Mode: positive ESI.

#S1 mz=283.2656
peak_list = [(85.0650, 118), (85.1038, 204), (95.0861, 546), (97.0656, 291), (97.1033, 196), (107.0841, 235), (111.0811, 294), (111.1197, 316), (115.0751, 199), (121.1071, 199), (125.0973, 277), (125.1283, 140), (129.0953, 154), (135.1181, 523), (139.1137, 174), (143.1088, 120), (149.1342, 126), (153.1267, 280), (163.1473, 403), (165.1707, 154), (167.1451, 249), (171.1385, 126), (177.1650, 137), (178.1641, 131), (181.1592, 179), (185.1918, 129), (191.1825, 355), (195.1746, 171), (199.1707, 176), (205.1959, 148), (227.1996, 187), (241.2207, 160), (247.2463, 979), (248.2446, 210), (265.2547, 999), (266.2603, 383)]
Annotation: Ion formula C18H35O2+; adduct and structure open. A better scan would help confirm this. Confidence 0.95. Retention time: 6.3 min.
Fragment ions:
  m/z 85.0650 C5H9O+ (C13H26O lost)
  m/z 95.0861 C7H11+ (C11H24O2 lost)
  m/z 97.0656 C6H9O+ (C12H26O lost)
  m/z 111.0811 C7H11O+ (C11H24O lost)
  m/z 115.0751 C6H11O2+ (C12H24 lost)
  m/z 125.0973 C8H13O+ (C10H22O lost)
  m/z 135.1181 C10H15+ (C8H20O2 lost)
  m/z 153.1267 C10H17O+ (C8H18O lost)
  m/z 171.1385 C10H19O2+ (C8H16 lost)
  m/z 181.1592 C12H21O+ (C6H14O lost)
  m/z 195.1746 C13H23O+ (C5H12O lost)
  m/z 199.1707 C12H23O2+ (C6H12 lost)
  m/z 205.1959 C15H25+ (C3H10O2 lost)
  m/z 227.1996 C14H27O2+ (C4H8 lost)
  m/z 265.2547 C18H33O+ (H2O lost)

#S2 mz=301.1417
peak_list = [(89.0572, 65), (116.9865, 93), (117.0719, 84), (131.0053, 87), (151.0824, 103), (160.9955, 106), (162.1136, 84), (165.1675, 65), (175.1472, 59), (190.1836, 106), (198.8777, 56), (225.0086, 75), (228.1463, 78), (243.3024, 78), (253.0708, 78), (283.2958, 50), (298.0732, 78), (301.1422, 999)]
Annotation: Best ion formula, uncertain: C16H22NaO4+. A better scan would help confirm this. Retention time: 6.1 min.

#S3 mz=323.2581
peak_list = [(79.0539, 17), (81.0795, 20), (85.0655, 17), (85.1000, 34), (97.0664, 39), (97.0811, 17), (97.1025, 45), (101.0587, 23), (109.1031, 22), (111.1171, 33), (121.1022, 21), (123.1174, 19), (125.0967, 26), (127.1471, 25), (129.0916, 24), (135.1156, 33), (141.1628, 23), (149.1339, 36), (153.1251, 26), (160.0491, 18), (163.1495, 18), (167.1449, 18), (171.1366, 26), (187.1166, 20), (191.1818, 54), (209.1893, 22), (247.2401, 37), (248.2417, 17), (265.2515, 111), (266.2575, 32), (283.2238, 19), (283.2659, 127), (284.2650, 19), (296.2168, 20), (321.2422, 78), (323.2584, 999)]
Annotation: Ion formula C20H35O3+; adduct and structure open. A better scan would help confirm this. Retention time: 6.3 min.

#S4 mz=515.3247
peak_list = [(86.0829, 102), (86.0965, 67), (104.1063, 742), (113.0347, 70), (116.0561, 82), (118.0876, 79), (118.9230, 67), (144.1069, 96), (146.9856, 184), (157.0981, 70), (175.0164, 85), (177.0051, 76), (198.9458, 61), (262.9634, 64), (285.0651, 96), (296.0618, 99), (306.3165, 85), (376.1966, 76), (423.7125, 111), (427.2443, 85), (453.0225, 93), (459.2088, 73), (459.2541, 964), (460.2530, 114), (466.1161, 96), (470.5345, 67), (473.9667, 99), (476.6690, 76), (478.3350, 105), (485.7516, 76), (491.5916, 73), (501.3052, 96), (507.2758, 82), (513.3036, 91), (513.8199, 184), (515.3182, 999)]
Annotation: By mass alone: 118.0876 C5H12NO2+, 104.1063 C5H14NO+, 86.0965 C5H12N+. Possible markers: 104.1063 (choline). No formula scored well. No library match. Retention time: 6.2 min.

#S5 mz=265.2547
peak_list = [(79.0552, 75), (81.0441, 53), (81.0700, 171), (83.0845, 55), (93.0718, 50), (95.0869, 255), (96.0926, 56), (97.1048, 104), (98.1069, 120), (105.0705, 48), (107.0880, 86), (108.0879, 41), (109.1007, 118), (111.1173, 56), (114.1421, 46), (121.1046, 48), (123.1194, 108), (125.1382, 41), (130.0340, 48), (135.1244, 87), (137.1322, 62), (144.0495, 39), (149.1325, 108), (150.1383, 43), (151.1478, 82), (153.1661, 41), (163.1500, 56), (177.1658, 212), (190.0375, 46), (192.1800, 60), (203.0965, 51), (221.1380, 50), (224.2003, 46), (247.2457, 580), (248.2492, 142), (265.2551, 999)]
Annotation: Best ion formula, uncertain: C18H33O+. Retention time: 6.3 min.

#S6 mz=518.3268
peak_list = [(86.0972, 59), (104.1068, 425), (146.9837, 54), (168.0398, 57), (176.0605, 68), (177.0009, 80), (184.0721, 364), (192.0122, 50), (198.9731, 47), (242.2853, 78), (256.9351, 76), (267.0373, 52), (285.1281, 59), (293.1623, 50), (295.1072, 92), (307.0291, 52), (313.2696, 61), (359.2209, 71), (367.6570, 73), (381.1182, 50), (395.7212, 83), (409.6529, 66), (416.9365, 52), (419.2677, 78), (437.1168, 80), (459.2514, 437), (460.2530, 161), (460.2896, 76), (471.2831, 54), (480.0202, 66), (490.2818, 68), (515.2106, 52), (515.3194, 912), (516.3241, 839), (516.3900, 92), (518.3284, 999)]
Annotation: Mass differences fit C3H9N to 459.2514. By mass alone: 104.1068 C5H14NO+, 86.0972 C5H12N+. Possible markers: 104.1068 (choline). No formula scored well. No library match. Retention time: 6.1 min.

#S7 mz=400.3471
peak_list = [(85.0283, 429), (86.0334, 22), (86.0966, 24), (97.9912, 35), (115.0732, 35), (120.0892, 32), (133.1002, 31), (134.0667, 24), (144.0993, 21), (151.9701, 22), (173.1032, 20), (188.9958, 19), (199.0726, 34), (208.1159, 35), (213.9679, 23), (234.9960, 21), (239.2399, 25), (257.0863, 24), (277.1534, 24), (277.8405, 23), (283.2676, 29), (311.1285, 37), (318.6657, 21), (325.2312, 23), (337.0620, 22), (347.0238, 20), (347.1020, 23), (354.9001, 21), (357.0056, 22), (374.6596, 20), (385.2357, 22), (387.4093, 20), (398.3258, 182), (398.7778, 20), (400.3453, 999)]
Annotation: By mass alone: 86.0966 C5H12N+, 85.0283 C4H5O2+. No formula scored well. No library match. Retention time: 6.2 min.

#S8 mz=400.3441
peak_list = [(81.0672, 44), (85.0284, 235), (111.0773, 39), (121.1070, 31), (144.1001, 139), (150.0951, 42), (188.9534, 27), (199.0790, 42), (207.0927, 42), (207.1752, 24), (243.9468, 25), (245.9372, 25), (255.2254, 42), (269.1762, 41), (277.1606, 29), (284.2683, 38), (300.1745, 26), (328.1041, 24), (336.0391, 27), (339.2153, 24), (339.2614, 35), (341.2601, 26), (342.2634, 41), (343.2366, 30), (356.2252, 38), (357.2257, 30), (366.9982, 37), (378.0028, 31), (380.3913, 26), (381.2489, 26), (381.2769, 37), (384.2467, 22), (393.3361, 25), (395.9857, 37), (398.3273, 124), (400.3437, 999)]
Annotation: Best ion formula, uncertain: C23H46NO4+. Retention time: 6.2 min.

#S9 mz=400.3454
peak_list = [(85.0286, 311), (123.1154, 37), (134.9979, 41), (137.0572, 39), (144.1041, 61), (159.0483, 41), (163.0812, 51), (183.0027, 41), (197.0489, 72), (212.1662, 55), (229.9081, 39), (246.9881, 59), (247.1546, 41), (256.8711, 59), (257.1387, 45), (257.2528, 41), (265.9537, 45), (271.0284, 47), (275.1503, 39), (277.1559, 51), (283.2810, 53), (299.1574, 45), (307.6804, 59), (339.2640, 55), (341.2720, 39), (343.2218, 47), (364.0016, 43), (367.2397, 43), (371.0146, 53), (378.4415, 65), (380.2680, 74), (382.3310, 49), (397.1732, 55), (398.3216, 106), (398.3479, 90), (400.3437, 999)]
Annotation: Ion formula C23H46NO4+; adduct and structure open. A better scan would help confirm this. Retention time: 6.1 min.

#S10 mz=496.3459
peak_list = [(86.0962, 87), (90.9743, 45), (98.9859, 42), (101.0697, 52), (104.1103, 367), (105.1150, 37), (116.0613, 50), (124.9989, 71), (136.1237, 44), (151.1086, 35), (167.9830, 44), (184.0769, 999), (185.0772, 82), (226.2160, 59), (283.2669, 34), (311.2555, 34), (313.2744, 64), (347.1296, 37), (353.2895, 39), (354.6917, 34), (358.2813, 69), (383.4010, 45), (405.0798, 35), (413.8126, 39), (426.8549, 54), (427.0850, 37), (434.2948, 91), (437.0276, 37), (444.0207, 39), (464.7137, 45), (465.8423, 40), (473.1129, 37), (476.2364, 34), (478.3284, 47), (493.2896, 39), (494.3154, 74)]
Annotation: By mass alone: 101.0697 C4H9N2O+, 86.0962 C5H12N+. No formula scored well. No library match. Retention time: 6.1 min.

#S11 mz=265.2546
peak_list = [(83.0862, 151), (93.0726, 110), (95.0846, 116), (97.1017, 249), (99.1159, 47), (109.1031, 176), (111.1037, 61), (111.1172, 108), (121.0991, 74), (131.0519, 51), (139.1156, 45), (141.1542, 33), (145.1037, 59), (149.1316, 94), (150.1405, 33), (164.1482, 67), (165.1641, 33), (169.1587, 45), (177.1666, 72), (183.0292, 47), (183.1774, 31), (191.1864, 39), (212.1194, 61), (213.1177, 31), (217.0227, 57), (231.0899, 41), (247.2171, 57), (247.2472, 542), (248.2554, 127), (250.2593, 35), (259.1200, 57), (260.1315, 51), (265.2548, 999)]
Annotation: Best ion formula, uncertain: C18H33O+. Retention time: 6.4 min.

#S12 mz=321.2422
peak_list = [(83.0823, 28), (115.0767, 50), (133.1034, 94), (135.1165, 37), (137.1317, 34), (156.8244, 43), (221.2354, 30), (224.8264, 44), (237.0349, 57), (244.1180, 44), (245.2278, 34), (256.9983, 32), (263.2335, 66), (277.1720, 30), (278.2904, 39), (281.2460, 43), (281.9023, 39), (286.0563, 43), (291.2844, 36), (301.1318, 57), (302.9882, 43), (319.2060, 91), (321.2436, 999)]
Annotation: Best ion formula, uncertain: C20H33O3+. A better scan would help confirm this. Retention time: 6.0 min.

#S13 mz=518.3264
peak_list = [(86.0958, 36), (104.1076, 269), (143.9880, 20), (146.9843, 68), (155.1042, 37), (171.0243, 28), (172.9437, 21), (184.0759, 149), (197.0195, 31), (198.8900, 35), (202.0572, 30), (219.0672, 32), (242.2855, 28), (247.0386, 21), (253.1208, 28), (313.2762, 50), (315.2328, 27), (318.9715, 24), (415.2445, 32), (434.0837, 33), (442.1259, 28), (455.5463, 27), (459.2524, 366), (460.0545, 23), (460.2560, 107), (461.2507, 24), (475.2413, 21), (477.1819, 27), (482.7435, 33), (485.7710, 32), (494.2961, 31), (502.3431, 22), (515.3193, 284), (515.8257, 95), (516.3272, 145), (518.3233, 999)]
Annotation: Ion formula C24H50NNaO7P+; adduct and structure open. A better scan would help confirm this. Retention time: 6.2 min.

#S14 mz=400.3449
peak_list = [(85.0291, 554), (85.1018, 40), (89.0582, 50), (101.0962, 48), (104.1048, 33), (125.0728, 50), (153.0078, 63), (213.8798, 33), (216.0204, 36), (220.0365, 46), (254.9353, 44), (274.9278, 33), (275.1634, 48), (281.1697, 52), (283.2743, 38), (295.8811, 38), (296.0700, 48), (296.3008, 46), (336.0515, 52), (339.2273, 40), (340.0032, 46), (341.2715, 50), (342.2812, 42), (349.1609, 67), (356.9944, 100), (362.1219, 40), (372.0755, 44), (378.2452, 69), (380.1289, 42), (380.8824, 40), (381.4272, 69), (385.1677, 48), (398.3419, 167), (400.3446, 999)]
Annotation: Ion formula C23H46NO4+; adduct and structure open. Likely class: Fatty Acyls. A better scan would help confirm this. Confidence 0.96. Retention time: 6.2 min.
Fragment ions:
  m/z 85.0291 C4H5O2+
  m/z 85.1018 C6H13+
  m/z 101.0962 C6H13O+
  m/z 341.2715 C20H37O4+ (C3H9N lost)
  m/z 400.3446 C23H46NO4+ precursor

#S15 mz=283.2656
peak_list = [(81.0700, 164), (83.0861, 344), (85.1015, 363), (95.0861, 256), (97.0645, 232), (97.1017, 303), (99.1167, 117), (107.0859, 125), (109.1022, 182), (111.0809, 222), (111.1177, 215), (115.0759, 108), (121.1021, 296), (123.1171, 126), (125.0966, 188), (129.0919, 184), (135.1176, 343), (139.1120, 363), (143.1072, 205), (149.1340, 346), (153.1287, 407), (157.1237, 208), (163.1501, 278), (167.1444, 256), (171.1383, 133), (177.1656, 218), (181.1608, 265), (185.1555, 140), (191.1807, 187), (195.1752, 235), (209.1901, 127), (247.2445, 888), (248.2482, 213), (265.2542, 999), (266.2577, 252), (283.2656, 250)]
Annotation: Ion formula C18H35O2+; adduct and structure open. A better scan would help confirm this. Confidence 0.96. Retention time: 6.3 min.
Fragment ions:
  m/z 81.0700 C6H9+
  m/z 83.0861 C6H11+
  m/z 85.1015 C6H13+ (C12H22O2 lost)
  m/z 95.0861 C7H11+ (C11H24O2 lost)
  m/z 97.0645 C6H9O+ (C12H26O lost)
  m/z 97.1017 C7H13+ (C11H22O2 lost)
  m/z 99.1167 C7H15+ (C11H20O2 lost)
  m/z 107.0859 C8H11+ (C10H24O2 lost)
  m/z 109.1022 C8H13+ (C10H22O2 lost)
  m/z 111.0809 C7H11O+ (C11H24O lost)
  m/z 111.1177 C8H15+ (C10H20O2 lost)
  m/z 115.0759 C6H11O2+ (C12H24 lost)
  m/z 121.1021 C9H13+ (C9H22O2 lost)
  m/z 123.1171 C9H15+ (C9H20O2 lost)
  m/z 125.0966 C8H13O+ (C10H22O lost)
  m/z 129.0919 C7H13O2+ (C11H22 lost)
  m/z 135.1176 C10H15+ (C8H20O2 lost)
  m/z 139.1120 C9H15O+ (C9H20O lost)
  m/z 143.1072 C8H15O2+ (C10H20 lost)
  m/z 153.1287 C10H17O+ (C8H18O lost)
  m/z 167.1444 C11H19O+ (C7H16O lost)
  m/z 171.1383 C10H19O2+ (C8H16 lost)
  m/z 195.1752 C13H23O+ (C5H12O lost)
  m/z 209.1901 C14H25O+ (C4H10O lost)
  m/z 265.2542 C18H33O+ (H2O lost)
  m/z 283.2656 C18H35O2+ precursor
Ranked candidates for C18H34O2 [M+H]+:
  9-(2-hexylcyclopropyl)nonanoic acid, CCCCCCC1CC1CCCCCCCCC(=O)O (5%)
  7-(2-octylcyclopropyl)heptanoic acid, CCCCCCCCC1CC1CCCCCCC(=O)O (4%)
  8-(2-heptylcyclopropyl)octanoic acid, CCCCCCCC1CC1CCCCCCCC(=O)O (3%)
  6-(2-nonylcyclopropyl)hexanoic acid, CCCCCCCCCC1CC1CCCCCC(=O)O (3%)
  none of these (85%)

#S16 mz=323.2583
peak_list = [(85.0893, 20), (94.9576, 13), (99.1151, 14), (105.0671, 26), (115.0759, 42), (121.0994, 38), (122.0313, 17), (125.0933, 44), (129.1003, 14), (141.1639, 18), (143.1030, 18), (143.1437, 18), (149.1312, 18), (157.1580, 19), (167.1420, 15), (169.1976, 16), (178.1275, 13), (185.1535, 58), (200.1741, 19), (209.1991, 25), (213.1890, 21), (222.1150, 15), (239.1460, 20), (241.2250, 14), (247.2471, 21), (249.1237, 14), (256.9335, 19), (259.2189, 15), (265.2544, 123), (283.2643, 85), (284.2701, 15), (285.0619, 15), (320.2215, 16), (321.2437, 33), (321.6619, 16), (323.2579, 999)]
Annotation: Formula candidates: C20H35O3+, score 0.60. Top candidate: [M+H]+ of C20H34O3. Under C20H35O3+: fragments: 265.2544 C18H33O+, 185.1535 C11H21O2+, 167.1420 C11H19O+, 157.1580 C10H21O+, 143.1437 C9H19O+, 141.1639 C10H21+, 115.0759 C6H11O2+. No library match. Retention time: 6.4 min.

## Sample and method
Sample origin: Homo sapiens
Instrument: impact
Preparation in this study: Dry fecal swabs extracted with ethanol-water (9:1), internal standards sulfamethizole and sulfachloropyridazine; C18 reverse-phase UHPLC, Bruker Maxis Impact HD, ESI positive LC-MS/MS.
Run details: extract: ethanol-water (9:1); clinical group: healthy; time: day 0; material: feces; method: C18 reverse phase, ESI positive, Maxis Impact HD
Data set: Malawi Legume Study
Accession: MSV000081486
